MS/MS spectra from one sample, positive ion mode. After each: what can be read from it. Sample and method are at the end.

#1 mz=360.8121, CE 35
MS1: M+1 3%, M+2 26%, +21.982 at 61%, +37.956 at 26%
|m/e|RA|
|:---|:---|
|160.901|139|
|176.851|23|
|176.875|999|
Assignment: Likely inorganic or metal-containing ion. This scan alone may not settle the call. Eluted at 1061 s.

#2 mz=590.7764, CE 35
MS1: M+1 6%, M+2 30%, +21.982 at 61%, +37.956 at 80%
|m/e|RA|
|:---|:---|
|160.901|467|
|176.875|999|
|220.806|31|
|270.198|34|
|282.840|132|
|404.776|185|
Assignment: Likely inorganic or metal-containing ion. Eluted at 1061 s.

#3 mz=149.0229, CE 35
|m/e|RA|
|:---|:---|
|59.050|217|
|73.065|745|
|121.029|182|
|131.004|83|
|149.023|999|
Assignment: Best ion formula, uncertain: C8H5O3+. The spectrum may be mixed. Eluted at 1086 s.

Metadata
Source: Mus musculus
Acquired on: Thermo Q Exactive Orbitrap
Preparation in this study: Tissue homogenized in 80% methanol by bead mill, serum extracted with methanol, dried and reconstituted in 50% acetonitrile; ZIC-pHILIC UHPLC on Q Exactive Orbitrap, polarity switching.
Sample metadata: time: embryonic day 18; genotype: Akita diabetic dam; material: maternal serum; health: diabetic pregnancy (hyperglycemic); treatment: 13C-glucose infusion of dam for 3 hours
Title: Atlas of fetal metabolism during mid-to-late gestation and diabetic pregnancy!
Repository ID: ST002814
